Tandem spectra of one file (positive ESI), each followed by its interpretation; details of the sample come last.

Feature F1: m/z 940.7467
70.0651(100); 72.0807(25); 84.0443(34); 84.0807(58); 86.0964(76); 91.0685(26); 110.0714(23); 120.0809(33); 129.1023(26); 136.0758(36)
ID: By mass alone: 136.0758 C8H10NO+, 110.0714 C5H8N3+, 86.0964 C5H12N+, 84.0807 C5H10N+, 84.0443 C4H6NO+, 72.0807 C4H10N+, 70.0651 C4H8N+. No formula scored well. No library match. RT 7.3 min.

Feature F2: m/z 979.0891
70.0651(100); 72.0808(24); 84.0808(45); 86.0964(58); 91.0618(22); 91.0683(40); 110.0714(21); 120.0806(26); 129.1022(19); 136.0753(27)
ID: By mass alone: 136.0753 C8H10NO+, 110.0714 C5H8N3+, 86.0964 C5H12N+, 84.0808 C5H10N+, 72.0808 C4H10N+, 70.0651 C4H8N+. No formula scored well. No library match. RT 7.7 min.

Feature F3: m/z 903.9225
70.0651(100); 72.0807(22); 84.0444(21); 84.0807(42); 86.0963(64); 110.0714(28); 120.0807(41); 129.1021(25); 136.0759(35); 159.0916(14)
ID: By mass alone: 159.0916 C10H11N2+, 136.0759 C8H10NO+, 110.0714 C5H8N3+, 86.0963 C5H12N+, 84.0807 C5H10N+, 84.0444 C4H6NO+, 72.0807 C4H10N+, 70.0651 C4H8N+. No formula scored well. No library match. RT 7.3 min.

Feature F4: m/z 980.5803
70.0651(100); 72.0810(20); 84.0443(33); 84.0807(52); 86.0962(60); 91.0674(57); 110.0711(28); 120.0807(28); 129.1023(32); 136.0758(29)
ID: By mass alone: 136.0758 C8H10NO+, 110.0711 C5H8N3+, 86.0962 C5H12N+, 84.0807 C5H10N+, 84.0443 C4H6NO+, 72.0810 C4H10N+, 70.0651 C4H8N+. No formula scored well. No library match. RT 7.3 min.

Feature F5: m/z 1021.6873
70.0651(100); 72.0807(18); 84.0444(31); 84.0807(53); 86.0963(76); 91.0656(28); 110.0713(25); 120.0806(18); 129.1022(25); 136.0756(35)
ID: By mass alone: 136.0756 C8H10NO+, 110.0713 C5H8N3+, 86.0963 C5H12N+, 84.0807 C5H10N+, 84.0444 C4H6NO+, 72.0807 C4H10N+, 70.0651 C4H8N+. No formula scored well. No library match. RT 7.5 min.

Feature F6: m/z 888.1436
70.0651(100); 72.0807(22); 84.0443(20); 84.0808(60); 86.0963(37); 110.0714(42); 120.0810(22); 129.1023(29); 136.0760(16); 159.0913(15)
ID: By mass alone: 159.0913 C10H11N2+, 136.0760 C8H10NO+, 110.0714 C5H8N3+, 86.0963 C5H12N+, 84.0808 C5H10N+, 84.0443 C4H6NO+, 72.0807 C4H10N+, 70.0651 C4H8N+. No formula scored well. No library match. RT 7.7 min.

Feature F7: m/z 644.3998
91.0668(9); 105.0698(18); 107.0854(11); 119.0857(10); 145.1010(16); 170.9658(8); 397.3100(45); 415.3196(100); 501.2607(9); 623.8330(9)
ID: Peaks explained: 415.3196 C27H43O3+, 105.0698 C8H9+. Likely formula C33H54O11 ([M+NH4]+, ion C33H58NO11+). Class: Steroids and steroid derivatives. Confidence 0.89. RT 6.5 min.

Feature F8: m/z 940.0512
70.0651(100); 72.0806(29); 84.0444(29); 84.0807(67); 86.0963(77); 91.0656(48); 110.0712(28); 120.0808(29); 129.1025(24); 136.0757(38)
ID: By mass alone: 136.0757 C8H10NO+, 110.0712 C5H8N3+, 86.0963 C5H12N+, 84.0807 C5H10N+, 84.0444 C4H6NO+, 72.0806 C4H10N+, 70.0651 C4H8N+. No formula scored well. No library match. RT 7.6 min.

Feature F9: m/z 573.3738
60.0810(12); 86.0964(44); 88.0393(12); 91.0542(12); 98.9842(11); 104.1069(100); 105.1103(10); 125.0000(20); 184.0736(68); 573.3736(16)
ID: Probably LPC 22:4, C30H54NO7P, as [M+H]+. The selected precursor is its M+1 isotope peak. Confidence 0.79. RT 7.8 min.

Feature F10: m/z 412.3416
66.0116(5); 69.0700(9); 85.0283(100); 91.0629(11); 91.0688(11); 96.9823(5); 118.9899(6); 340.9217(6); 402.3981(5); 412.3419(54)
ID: Best ion formula, uncertain: C24H46NO4+. Class: Fatty Acyls. Confidence 0.72. RT 7.0 min.

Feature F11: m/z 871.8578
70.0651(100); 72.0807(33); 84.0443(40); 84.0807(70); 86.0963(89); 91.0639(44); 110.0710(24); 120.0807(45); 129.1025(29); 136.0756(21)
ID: By mass alone: 136.0756 C8H10NO+, 110.0710 C5H8N3+, 86.0963 C5H12N+, 84.0807 C5H10N+, 84.0443 C4H6NO+, 72.0807 C4H10N+, 70.0651 C4H8N+. No formula scored well. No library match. RT 6.7 min.

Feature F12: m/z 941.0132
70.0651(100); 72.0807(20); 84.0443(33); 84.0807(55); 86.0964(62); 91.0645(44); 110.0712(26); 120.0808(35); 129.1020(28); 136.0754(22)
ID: By mass alone: 136.0754 C8H10NO+, 110.0712 C5H8N3+, 86.0964 C5H12N+, 84.0807 C5H10N+, 84.0443 C4H6NO+, 72.0807 C4H10N+, 70.0651 C4H8N+. No formula scored well. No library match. RT 7.2 min.

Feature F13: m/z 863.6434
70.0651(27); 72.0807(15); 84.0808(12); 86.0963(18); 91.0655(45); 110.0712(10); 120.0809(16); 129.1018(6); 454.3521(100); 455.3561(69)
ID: By mass alone: 110.0712 C5H8N3+, 86.0963 C5H12N+, 84.0808 C5H10N+, 72.0807 C4H10N+, 70.0651 C4H8N+. No formula scored well. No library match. RT 6.2 min.

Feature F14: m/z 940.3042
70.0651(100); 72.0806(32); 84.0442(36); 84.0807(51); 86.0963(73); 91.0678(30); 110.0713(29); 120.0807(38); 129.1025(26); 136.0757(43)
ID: By mass alone: 136.0757 C8H10NO+, 110.0713 C5H8N3+, 86.0963 C5H12N+, 84.0807 C5H10N+, 84.0442 C4H6NO+, 72.0806 C4H10N+, 70.0651 C4H8N+. No formula scored well. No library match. RT 6.2 min.

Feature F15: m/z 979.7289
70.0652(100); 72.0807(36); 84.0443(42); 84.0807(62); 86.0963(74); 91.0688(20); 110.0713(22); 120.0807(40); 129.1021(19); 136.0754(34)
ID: By mass alone: 136.0754 C8H10NO+, 110.0713 C5H8N3+, 86.0963 C5H12N+, 84.0807 C5H10N+, 84.0443 C4H6NO+, 72.0807 C4H10N+, 70.0652 C4H8N+. No formula scored well. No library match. RT 7.3 min.

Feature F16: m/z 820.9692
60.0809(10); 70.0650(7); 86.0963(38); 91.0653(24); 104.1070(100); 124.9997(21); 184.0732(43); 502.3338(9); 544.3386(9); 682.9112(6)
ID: By mass alone: 104.1070 C5H14NO+, 86.0963 C5H12N+, 70.0650 C4H8N+, 60.0809 C3H10N+. No formula scored well. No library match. RT 7.4 min.

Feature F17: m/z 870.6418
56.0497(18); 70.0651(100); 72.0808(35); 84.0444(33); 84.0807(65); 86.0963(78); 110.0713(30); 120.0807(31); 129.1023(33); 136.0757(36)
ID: By mass alone: 136.0757 C8H10NO+, 110.0713 C5H8N3+, 86.0963 C5H12N+, 84.0807 C5H10N+, 84.0444 C4H6NO+, 72.0808 C4H10N+, 70.0651 C4H8N+, 56.0497 C3H6N+. No formula scored well. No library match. RT 7.8 min.

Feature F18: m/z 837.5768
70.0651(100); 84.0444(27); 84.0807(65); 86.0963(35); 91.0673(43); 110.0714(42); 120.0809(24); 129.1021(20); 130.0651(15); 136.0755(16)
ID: By mass alone: 136.0755 C8H10NO+, 130.0651 C9H8N+, 110.0714 C5H8N3+, 86.0963 C5H12N+, 84.0807 C5H10N+, 84.0444 C4H6NO+, 70.0651 C4H8N+. No formula scored well. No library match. RT 7.5 min.

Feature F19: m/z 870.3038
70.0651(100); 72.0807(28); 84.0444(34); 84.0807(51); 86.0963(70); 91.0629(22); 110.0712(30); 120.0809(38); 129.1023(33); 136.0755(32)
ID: By mass alone: 136.0755 C8H10NO+, 110.0712 C5H8N3+, 86.0963 C5H12N+, 84.0807 C5H10N+, 84.0444 C4H6NO+, 72.0807 C4H10N+, 70.0651 C4H8N+. No formula scored well. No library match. RT 6.7 min.

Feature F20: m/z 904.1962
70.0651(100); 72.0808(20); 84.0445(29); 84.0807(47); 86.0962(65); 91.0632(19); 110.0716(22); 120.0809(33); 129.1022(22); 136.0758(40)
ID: By mass alone: 136.0758 C8H10NO+, 86.0962 C5H12N+, 84.0807 C5H10N+, 84.0445 C4H6NO+, 72.0808 C4H10N+, 70.0651 C4H8N+. No formula scored well. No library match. RT 7.1 min.

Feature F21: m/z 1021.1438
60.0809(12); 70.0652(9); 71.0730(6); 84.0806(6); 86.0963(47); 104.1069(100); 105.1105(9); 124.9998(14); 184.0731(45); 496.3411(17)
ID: By mass alone: 104.1069 C5H14NO+, 86.0963 C5H12N+, 84.0806 C5H10N+, 70.0652 C4H8N+, 60.0809 C3H10N+. No formula scored well. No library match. RT 7.6 min.

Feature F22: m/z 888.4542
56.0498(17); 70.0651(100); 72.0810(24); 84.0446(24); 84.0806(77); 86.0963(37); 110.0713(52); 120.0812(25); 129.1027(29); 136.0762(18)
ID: By mass alone: 136.0762 C8H10NO+, 110.0713 C5H8N3+, 86.0963 C5H12N+, 84.0806 C5H10N+, 84.0446 C4H6NO+, 72.0810 C4H10N+, 70.0651 C4H8N+, 56.0498 C3H6N+. No formula scored well. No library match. RT 7.8 min.

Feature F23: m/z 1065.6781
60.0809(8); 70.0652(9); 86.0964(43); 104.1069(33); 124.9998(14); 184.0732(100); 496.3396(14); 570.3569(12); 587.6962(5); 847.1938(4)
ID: By mass alone: 104.1069 C5H14NO+, 86.0964 C5H12N+, 70.0652 C4H8N+, 60.0809 C3H10N+. No formula scored well. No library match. RT 7.5 min.

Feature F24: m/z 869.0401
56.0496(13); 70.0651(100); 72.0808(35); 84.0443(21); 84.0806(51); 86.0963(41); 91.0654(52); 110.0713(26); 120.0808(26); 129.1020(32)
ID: By mass alone: 110.0713 C5H8N3+, 86.0963 C5H12N+, 84.0806 C5H10N+, 84.0443 C4H6NO+, 72.0808 C4H10N+, 70.0651 C4H8N+, 56.0496 C3H6N+. No formula scored well. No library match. RT 6.0 min.

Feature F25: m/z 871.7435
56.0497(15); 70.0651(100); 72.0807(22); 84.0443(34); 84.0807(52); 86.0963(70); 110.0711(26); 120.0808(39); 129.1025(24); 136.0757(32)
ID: By mass alone: 136.0757 C8H10NO+, 110.0711 C5H8N3+, 86.0963 C5H12N+, 84.0807 C5H10N+, 84.0443 C4H6NO+, 72.0807 C4H10N+, 70.0651 C4H8N+, 56.0497 C3H6N+. No formula scored well. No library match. RT 6.2 min.

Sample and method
Organism or sample type: Mus musculus
Acquired on: Q Exactive
Material: liver
Extract: 70% methanol
Genotype: Baat knockout
Title: BAAT knockout mouse metabolome
Keywords: Mouse, bile acid, BAAT
Repository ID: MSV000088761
